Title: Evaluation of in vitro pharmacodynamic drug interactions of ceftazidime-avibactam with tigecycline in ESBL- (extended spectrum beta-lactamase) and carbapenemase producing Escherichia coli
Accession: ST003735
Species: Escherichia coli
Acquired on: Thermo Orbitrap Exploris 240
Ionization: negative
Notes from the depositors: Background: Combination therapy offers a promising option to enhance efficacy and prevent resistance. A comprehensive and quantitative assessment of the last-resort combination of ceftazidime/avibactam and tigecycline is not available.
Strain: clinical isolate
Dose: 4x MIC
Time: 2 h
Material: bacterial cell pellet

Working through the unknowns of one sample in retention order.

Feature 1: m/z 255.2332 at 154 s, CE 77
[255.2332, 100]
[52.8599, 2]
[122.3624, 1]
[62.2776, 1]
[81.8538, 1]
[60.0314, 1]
The ion is C16H31O2-. This scan alone may not settle the call.

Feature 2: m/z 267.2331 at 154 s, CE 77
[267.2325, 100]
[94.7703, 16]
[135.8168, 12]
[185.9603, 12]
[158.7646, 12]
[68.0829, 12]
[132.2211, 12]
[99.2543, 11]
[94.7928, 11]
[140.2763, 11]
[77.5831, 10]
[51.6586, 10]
Tentative composition C17H31O2-. This scan alone may not settle the call. Some main peaks are unassigned, so the spectrum may be mixed.

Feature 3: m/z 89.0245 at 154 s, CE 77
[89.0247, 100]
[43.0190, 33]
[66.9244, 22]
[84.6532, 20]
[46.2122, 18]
The ion is C3H5O3-. This scan alone may not settle the call.

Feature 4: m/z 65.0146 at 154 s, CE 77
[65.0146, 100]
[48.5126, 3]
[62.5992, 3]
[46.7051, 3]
The ion is C3HN2-. This ion alone may not settle the call.

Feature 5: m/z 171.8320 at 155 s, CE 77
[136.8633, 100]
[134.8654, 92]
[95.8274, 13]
Reads as inorganic or metal-containing ion. This scan alone may not settle the call. (p = 0.78)

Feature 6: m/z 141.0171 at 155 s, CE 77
[59.0139, 100] C2H3O2- (C2H3NaO2 lost)
The ion is C4H6NaO4-. This ion alone may not settle the call. (p = 0.91)

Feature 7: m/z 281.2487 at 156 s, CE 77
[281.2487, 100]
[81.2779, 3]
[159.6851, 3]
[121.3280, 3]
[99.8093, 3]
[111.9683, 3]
The ion is C18H33O2-. This scan alone may not settle the call.

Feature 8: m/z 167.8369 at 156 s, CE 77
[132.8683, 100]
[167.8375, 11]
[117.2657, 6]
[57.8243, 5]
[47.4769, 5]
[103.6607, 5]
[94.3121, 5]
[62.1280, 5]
Reads as inorganic or metal-containing ion. This scan alone may not settle the call. (p = 0.78)

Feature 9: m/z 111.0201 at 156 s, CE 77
[41.9986, 100] CNO- (C3H3NO lost)
[111.0200, 52] C4H3N2O2- precursor
[42.2392, 8]
[43.8699, 7]
[58.7100, 7]
[86.7022, 7]
[63.2456, 7]
[51.2612, 7]
[41.6662, 6]
The ion is C4H3N2O2-. This scan alone may not settle the call. (p = 0.98)

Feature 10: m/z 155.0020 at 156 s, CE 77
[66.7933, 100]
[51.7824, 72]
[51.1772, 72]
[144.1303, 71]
Tentative composition C3H7O5S-. This scan alone may not settle the call. Some main peaks are unassigned, so the spectrum may be mixed.

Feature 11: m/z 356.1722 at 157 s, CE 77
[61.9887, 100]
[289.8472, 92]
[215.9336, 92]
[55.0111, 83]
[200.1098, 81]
Tentative composition C17H26NO7-. This scan alone may not settle the call. Some main peaks are unassigned, so the spectrum may be mixed.

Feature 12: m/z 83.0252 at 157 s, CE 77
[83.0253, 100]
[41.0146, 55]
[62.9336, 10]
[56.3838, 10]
Ion C3H3N2O-, likely [M-H]- of C3H4N2O; structure open. (p = 0.98).
Possible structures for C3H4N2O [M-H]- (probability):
  0.29 N-cyanoacetamide, CC(=O)NC#N
  0.71 other

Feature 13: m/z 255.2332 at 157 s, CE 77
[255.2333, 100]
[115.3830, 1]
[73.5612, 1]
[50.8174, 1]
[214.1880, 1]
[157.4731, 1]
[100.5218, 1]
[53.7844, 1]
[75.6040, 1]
The ion is C16H31O2-. This scan alone may not settle the call.

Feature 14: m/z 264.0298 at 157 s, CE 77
[95.9525, 100]
[264.0293, 93] C7H10N3O6S- precursor
[79.9576, 88]
[96.9601, 34] HO4S- hydrogen sulfate
[77.9488, 7]
[205.8178, 6]
[M-H]- of C7H11N3O6S, probably Avibactam, NC(=O)C1CCC2CN1C(=O)N2OS(=O)(=O)O. Likely class: Carboxylic acids and derivatives. (p = 0.80).
Possible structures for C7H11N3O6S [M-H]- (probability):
  0.80 Avibactam, NC(=O)C1CCC2CN1C(=O)N2OS(=O)(=O)O
  0.20 other

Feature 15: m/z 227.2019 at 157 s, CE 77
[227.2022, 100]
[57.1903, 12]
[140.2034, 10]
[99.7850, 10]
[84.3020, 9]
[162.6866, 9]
The ion is C14H27O2-. This scan alone may not settle the call.

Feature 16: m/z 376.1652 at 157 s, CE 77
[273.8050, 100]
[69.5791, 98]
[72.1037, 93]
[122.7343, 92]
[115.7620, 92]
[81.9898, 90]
The ion is C16H27ClN3O5-. This ion alone may not settle the call. Some main peaks are unassigned, so the spectrum may be mixed.

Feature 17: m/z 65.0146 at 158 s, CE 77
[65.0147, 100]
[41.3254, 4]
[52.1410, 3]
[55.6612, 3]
The ion is C3HN2-. This ion alone may not settle the call.

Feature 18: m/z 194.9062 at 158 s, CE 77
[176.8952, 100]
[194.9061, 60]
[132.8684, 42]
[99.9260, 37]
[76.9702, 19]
Reads as inorganic or metal-containing ion. (p = 0.80)

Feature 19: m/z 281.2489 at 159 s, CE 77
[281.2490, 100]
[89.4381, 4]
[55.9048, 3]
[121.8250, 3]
The ion is C18H33O2-. This scan alone may not settle the call.

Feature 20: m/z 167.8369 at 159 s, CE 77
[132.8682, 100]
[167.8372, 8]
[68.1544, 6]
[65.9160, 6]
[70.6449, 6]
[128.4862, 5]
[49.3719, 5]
Reads as inorganic or metal-containing ion. This scan alone may not settle the call. (p = 0.78)

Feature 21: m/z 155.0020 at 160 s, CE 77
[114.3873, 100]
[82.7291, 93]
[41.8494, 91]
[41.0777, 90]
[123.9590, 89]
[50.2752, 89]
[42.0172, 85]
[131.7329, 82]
Tentative composition C3H7O5S-. This scan alone may not settle the call. Some main peaks are unassigned, so the spectrum may be mixed.

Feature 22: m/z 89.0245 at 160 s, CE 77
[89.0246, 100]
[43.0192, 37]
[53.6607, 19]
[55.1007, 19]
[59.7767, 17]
The ion is C3H5O3-. This scan alone may not settle the call.

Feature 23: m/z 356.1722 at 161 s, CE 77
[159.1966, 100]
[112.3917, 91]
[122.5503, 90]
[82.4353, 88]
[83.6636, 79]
Tentative composition C17H26NO7-. This scan alone may not settle the call. Some main peaks are unassigned, so the spectrum may be mixed.

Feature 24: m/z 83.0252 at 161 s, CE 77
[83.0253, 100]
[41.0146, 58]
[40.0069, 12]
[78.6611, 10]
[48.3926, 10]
Ion C3H3N2O-, likely [M-H]- of C3H4N2O; structure open. (p = 0.98).
Possible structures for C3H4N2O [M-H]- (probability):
  0.45 N-cyanoacetamide, CC(=O)NC#N
  0.55 other

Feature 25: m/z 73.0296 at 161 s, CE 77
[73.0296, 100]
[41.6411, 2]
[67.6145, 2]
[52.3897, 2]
The ion is C3H5O2-. This scan alone may not settle the call.
